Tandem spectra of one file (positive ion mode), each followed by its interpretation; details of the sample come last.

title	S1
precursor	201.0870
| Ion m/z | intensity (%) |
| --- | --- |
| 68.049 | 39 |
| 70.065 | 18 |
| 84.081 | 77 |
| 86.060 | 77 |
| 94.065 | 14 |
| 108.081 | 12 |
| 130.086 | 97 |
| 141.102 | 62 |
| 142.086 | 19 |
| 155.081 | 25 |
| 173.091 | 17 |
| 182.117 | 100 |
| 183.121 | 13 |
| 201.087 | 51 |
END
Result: C8H13N2O4+; most likely C8H12N2O4 as [M+H]+. No structure assigned. Class: Carboxylic acids and derivatives. Elutes at 1.4 min.
Ranked candidates: O=C1C(CO)N=C(O)C2CC(O)CN12 as [M+H]+: 0.20; Hydroxyprolyl-Serine, O=C(O)C(CO)NC(=O)C1CC(O)CN1 as [M+H-H2O]+: 0.09; O=C1C(CO)NC(=O)C2(O)CCCN12 as [M+H]+ (in silico): 0.07; NC1COC2CCC(C(=O)O)N2C1=O as [M+H]+: 0.03; something else: 0.61
Peak assignments: m/z 201.087 precursor; m/z 173.091 C7H13N2O3+ (loss of CO); m/z 155.081 C7H11N2O2+ (loss of CH2O2); m/z 142.086 C7H12NO2+ (loss of CHNO2); m/z 130.086 C6H12NO2+ (loss of C2HNO2); m/z 108.081 C7H10N+ (loss of CH3NO4); m/z 94.065 C6H8N+; m/z 86.060 C4H8NO+; m/z 84.081 C5H10N+; m/z 70.065 C4H8N+; m/z 68.049 C4H6N+

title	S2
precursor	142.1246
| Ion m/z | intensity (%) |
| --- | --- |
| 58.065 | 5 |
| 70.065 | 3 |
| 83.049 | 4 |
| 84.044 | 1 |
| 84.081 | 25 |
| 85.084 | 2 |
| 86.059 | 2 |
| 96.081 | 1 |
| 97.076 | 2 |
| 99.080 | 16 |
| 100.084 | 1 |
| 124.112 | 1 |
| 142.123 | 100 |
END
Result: C8H16NO+; most likely C8H15NO as [M+H]+. No structure assigned. Elutes at 1.4 min.
Ranked candidates for C8H15NO [M+H]+: Pelletierine, CC(=O)CC1CCCCN1: 0.14; Hygrine, CC(=O)CC1CCCN1C: 0.11; something else: 0.75
Peak assignments: m/z 142.123 precursor; m/z 124.112 C8H14N+ (loss of H2O); m/z 99.080 C6H11O+ (loss of C2H5N); m/z 96.081 C6H10N+ (loss of C2H6O); m/z 86.059 C4H8NO+ (loss of C4H8); m/z 84.081 C5H10N+ (loss of C3H6O); m/z 84.044 C4H6NO+ (loss of C4H10); m/z 83.049 C5H7O+ (loss of C3H9N); m/z 70.065 C4H8N+ (loss of C4H8O); m/z 58.065 C3H8N+ (loss of C5H8O)

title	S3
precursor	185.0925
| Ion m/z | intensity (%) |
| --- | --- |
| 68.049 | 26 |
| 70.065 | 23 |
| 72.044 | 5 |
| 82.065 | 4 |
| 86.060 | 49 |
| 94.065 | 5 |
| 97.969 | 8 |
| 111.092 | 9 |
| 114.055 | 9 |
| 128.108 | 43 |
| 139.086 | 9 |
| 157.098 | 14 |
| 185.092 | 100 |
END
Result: C8H13N2O3+; most likely C8H12N2O3 as [M+H]+. No structure assigned. Elutes at 2.2 min.
Ranked candidates for C8H12N2O3 [M+H]+: S,R,R-cyclo(Ala, OHPro), CC1N=C(O)C2CC(O)CN2C1=O: 0.47; CN1CC(=O)N2CC(O)CC2C1=O: 0.08; CC1NC(=O)C2C(O)CCN2C1=O (in silico): 0.03; something else: 0.42
Peak assignments: m/z 185.092 precursor; m/z 157.098 C7H13N2O2+ (loss of CO); m/z 139.086 C7H11N2O+ (loss of CH2O2); m/z 114.055 C5H8NO2+ (loss of C3H5NO); m/z 111.092 C6H11N2+ (loss of C2H2O3); m/z 94.065 C6H8N+ (loss of C2H5NO3); m/z 86.060 C4H8NO+ (loss of C4H5NO2); m/z 82.065 C5H8N+; m/z 72.044 C3H6NO+; m/z 70.065 C4H8N+; m/z 68.049 C4H6N+

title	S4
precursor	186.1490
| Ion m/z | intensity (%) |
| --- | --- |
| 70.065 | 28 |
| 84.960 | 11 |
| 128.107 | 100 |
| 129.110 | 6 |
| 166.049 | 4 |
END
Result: C10H20NO2+; most likely C10H19NO2 as [M+H]+. No structure assigned. Elutes at 2.7 min.
Peak assignments: m/z 128.107 C7H14NO+ (loss of C3H6O); m/z 70.065 C4H8N+

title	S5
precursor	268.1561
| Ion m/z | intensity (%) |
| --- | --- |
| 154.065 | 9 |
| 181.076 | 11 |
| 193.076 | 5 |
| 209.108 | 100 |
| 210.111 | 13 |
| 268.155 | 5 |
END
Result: C15H18N5+; most likely C15H17N5 as [M+H]+. No structure assigned. Elutes at 6.9 min.
Ranked candidates for C15H17N5 [M+H]+: 2-[3-(9H-pyrido[3,4-b]indol-1-yl)propyl]guanidine, NC(N)=NCCCc1nccc2c1[nH]c1ccccc12: 0.33; something else: 0.67
Peak assignments: m/z 268.155 precursor; m/z 209.108 C14H13N2+ (loss of CH5N3); m/z 193.076 C13H9N2+ (loss of C2H9N3); m/z 181.076 C12H9N2+ (loss of C3H9N3); m/z 154.065 C11H8N+

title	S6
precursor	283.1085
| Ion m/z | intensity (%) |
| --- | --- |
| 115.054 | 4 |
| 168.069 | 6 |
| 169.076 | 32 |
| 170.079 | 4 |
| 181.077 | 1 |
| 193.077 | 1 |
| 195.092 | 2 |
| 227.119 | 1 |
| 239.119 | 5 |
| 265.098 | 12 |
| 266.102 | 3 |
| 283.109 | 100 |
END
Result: C16H15N2O3+; most likely C16H14N2O3 as [M+H]+. No structure assigned. Elutes at 8.2 min.
Peak assignments: m/z 283.109 precursor; m/z 265.098 C16H13N2O2+ (loss of H2O); m/z 239.119 C15H15N2O+ (loss of CO2); m/z 227.119 C14H15N2O+ (loss of C2O2); m/z 195.092 C13H11N2+ (loss of C3H4O3); m/z 193.077 C13H9N2+ (loss of C3H6O3); m/z 181.077 C12H9N2+; m/z 169.076 C11H9N2+; m/z 168.069 C11H8N2+•; m/z 115.054 C9H7+

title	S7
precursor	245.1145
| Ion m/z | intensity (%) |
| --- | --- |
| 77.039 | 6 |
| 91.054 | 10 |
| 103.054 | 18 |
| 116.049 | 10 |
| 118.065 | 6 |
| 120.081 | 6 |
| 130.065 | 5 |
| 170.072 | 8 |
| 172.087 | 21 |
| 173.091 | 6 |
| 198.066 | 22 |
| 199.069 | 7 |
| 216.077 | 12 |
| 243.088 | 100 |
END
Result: By mass alone: 103.054 C8H7+, 91.054 C7H7+, 77.039 C6H5+. No confident formula. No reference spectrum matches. Elutes at 9.3 min.

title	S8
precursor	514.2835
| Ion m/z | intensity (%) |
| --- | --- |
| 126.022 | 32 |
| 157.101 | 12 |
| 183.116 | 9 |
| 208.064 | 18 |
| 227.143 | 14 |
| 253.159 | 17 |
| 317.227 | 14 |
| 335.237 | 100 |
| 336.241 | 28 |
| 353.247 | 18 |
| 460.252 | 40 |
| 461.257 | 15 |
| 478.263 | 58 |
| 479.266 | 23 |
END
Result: Tentatively 7-oxo-taurodeoxycholate, CC(CCC(=O)NCCS(=O)(=O)O)C1CCC2C3C(=O)CC4CC(O)CCC4(C)C3CC(O)C12C (C26H43NO7S, [M+H]+). Elutes at 11.1 min.
Ranked candidates for C26H43NO7S [M+H]+: 7-oxo-taurodeoxycholate, CC(CCC(=O)NCCS(=O)(=O)O)C1CCC2C3C(=O)CC4CC(O)CCC4(C)C3CC(O)C12C: 0.52; something else: 0.48
Peak assignments: m/z 478.263 C26H40NO5S+ (loss of 2 H2O); m/z 460.252 C26H38NO4S+ (loss of 3 H2O); m/z 353.247 C24H33O2+; m/z 335.237 C24H31O+; m/z 317.227 C24H29+; m/z 253.159 C18H21O+; m/z 227.143 C16H19O+; m/z 208.064 C7H14NO4S+; m/z 183.116 C14H15+; m/z 157.101 C12H13+; m/z 126.022 C2H8NO3S+

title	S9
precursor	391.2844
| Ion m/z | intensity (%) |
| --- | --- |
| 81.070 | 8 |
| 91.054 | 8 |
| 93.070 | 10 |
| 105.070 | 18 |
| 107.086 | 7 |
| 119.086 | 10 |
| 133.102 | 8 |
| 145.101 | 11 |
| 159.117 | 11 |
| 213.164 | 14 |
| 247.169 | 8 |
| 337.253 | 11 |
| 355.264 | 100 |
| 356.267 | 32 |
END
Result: [M+H-H2O]+ of C24H40O5; probably cholic acid, CC(CCC(=O)O)C1CCC2C3C(O)CC4CC(O)CCC4(C)C3CC(O)C12C or a near isomer. Class: Steroids and steroid derivatives. Elutes at 13.0 min.
Ranked candidates: cholic acid, CC(CCC(=O)O)C1CCC2C3C(O)CC4CC(O)CCC4(C)C3CC(O)C12C as [M+H-H2O]+: 0.35; CC(CCC(=O)O)C1CCC2C3CCC4CC(O)CCC4(C)C34OC4CC12C as [M+H]+: 0.04; 3beta-Hydroxy-11-oxo-5beta-cholan-24-oic Acid, CC(CCC(=O)O)C1CCC2C3CCC4CC(O)CCC4(C)C3C(=O)CC12C as [M+H]+: 0.04; CC(CCC(=O)O)C1CCC2C3C(O)CC4CC(O)CCC4(C)C3C(O)CC12C as [M+H-H2O]+: 0.04; 3alpha,12alpha,15alpha-Trihydroxy-5beta-cholan-24-oic Acid, CC(CCC(=O)O)C1CC(O)C2C3CCC4CC(O)CCC4(C)C3CC(O)C12C as [M+H-H2O]+: 0.04; something else: 0.49
Peak assignments: m/z 355.264 C24H35O2+ (loss of 2 H2O); m/z 337.253 C24H33O+ (loss of 3 H2O); m/z 247.169 C16H23O2+; m/z 213.164 C16H21+; m/z 159.117 C12H15+; m/z 145.101 C11H13+; m/z 133.102 C10H13+; m/z 119.086 C9H11+; m/z 107.086 C8H11+; m/z 105.070 C8H9+; m/z 93.070 C7H9+; m/z 91.054 C7H7+; m/z 81.070 C6H9+

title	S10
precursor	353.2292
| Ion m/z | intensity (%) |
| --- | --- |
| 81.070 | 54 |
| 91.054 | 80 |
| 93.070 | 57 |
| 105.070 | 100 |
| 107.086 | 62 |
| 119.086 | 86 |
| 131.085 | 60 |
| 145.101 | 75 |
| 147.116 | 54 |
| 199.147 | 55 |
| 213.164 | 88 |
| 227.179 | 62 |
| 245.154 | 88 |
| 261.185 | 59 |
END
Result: By mass alone: 147.116 C11H15+, 145.101 C11H13+, 131.085 C10H11+, 119.086 C9H11+, 107.086 C8H11+, 105.070 C8H9+, 93.070 C7H9+, 91.054 C7H7+, 81.070 C6H9+. Often a marker: 91.054 (benzyl or tropylium); isomers are possible. No confident formula. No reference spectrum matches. Elutes at 13.1 min.

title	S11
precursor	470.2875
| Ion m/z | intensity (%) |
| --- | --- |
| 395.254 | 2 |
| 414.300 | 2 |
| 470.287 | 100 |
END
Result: Composition C26H41NNaO5+; not identified further. This ion alone may not settle the call. Elutes at 13.3 min.
Peak assignments: m/z 470.287 precursor; m/z 395.254 C24H36NaO3+ (loss of C2H5NO2)

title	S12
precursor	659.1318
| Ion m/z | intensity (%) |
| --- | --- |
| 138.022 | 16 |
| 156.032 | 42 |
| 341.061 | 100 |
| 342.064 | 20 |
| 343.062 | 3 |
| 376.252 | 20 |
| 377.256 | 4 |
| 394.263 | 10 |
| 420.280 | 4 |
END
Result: C40H28NaO4S2+; most likely C20H14O2S as [2M+Na]+. No structure assigned. This ion alone may not settle the call. Elutes at 15.4 min.

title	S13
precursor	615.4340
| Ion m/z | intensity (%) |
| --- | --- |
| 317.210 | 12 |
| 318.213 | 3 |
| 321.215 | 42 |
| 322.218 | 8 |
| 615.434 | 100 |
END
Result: C34H60N2NaO6+; most likely C34H60N2O6 as [M+Na]+. No structure assigned. This ion alone may not settle the call. Elutes at 17.9 min.

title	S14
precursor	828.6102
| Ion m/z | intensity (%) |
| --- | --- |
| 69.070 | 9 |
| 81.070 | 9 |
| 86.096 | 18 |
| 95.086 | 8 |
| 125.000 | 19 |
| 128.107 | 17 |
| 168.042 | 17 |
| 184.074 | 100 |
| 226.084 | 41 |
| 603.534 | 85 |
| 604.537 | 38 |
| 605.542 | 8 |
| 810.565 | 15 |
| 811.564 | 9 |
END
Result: C46H87NO9P+; most likely C46H86NO9P as [M+H]+. No structure assigned. Elutes at 18.8 min.
Ranked candidates for C46H86NO9P [M+H]+: CCCCCCCCC=CCCCCCCCC(=O)OCC(COP(=O)(O)OCCNC(=O)CCCC)OC(=O)CCCCCCCC=CCCCCCCCC: 0.30; something else: 0.70
Peak assignments: m/z 603.534 C39H71O4+; m/z 226.084 C7H17NO5P+; m/z 184.074 C5H15NO4P+; m/z 168.042 C4H11NO4P+; m/z 128.107 C7H14NO+; m/z 125.000 C2H6O4P+; m/z 95.086 C7H11+; m/z 86.096 C5H12N+; m/z 81.070 C6H9+; m/z 69.070 C5H9+

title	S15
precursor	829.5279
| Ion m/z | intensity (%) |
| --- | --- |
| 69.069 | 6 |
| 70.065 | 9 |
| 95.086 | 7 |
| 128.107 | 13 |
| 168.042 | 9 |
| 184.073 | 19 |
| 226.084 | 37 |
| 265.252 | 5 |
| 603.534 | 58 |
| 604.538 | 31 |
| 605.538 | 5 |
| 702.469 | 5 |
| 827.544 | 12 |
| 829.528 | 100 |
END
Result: By mass alone: 95.086 C7H11+, 70.065 C4H8N+, 69.069 C5H9+. Often a marker: 70.065 (proline immonium); isomers are possible. No confident formula. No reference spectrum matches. Elutes at 19.4 min.

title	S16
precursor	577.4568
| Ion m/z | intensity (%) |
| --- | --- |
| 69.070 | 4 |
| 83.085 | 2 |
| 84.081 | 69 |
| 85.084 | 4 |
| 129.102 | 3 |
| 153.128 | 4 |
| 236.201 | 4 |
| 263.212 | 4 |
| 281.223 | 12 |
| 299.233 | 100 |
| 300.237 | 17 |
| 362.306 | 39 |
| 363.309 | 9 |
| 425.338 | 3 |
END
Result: Formula candidates: C34H61N2O5+ 0.63. The first would be C34H60N2O5 as [M+H]+. If C34H61N2O5+: fragments: 362.306 C23H40NO2+, 299.233 C16H31N2O3+, 281.223 C16H29N2O2+, 236.201 C15H26NO+, 84.081 C5H10N+, 69.070 C5H9+. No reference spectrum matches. Elutes at 19.7 min.

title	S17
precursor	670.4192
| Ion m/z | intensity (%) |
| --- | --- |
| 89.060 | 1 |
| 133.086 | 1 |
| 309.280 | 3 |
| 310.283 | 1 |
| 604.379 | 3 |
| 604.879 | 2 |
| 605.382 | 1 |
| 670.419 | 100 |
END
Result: By mass alone: 133.086 C6H13O3+, 89.060 C4H9O2+. Often a marker: 133.086 (polyethylene glycol unit), 89.060 (polyethylene glycol unit); isomers are possible. No confident formula. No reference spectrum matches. Elutes at 20.1 min.

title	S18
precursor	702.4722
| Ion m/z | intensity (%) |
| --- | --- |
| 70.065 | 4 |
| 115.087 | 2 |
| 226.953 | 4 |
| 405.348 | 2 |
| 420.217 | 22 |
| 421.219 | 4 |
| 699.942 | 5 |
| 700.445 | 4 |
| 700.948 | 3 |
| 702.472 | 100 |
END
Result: By mass alone: 115.087 C5H11N2O+, 70.065 C4H8N+. Often a marker: 70.065 (proline immonium); isomers are possible. No confident formula. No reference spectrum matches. Elutes at 20.5 min.

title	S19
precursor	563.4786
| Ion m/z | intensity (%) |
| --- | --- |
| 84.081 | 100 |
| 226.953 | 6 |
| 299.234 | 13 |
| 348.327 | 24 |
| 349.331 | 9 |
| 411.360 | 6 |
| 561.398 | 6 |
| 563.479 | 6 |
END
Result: Best ion formula, uncertain: C34H63N2O4+. Elutes at 20.7 min.
Peak assignments: m/z 563.479 precursor; m/z 411.360 C24H47N2O3+; m/z 348.327 C23H42NO+; m/z 299.234 C16H31N2O3+; m/z 84.081 C5H10N+

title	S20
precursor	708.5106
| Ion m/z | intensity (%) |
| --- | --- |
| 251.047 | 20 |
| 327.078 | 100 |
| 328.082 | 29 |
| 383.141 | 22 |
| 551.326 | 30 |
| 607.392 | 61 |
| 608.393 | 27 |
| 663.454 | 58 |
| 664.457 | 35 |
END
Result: Losses from the precursor: C2H7N to 663.454. Formula candidates: C37H76NO7P2+ 0.32. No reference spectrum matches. Elutes at 24.2 min.

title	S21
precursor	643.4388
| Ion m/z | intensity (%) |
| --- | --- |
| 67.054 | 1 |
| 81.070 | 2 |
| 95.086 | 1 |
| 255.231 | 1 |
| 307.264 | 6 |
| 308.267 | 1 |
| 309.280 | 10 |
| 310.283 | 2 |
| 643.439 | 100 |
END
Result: By mass alone: 95.086 C7H11+, 81.070 C6H9+, 67.054 C5H7+. No confident formula. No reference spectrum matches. Elutes at 24.7 min.

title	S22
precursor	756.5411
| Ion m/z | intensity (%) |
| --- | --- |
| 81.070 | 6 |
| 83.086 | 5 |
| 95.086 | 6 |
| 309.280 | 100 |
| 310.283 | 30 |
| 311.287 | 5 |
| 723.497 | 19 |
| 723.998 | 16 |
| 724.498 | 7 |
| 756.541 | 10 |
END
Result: By mass alone: 95.086 C7H11+, 83.086 C6H11+, 81.070 C6H9+. No confident formula. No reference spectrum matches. Elutes at 26.8 min.

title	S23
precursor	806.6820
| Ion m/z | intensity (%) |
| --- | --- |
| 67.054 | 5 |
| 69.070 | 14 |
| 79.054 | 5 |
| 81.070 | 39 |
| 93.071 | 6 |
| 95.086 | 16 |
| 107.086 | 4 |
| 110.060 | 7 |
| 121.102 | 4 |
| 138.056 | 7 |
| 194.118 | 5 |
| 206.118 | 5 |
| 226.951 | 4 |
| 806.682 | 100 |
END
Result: By mass alone: 138.056 C7H8NO2+, 121.102 C9H13+, 107.086 C8H11+, 95.086 C7H11+, 93.071 C7H9+, 81.070 C6H9+, 79.054 C6H7+, 69.070 C5H9+, 67.054 C5H7+. No confident formula. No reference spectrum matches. Elutes at 27.3 min.

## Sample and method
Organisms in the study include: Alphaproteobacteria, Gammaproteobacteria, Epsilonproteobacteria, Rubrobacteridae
Instrument: maXis
Method: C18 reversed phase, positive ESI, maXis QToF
Extract: acetone extract of biomass
Material: bacterial cells
Dataset: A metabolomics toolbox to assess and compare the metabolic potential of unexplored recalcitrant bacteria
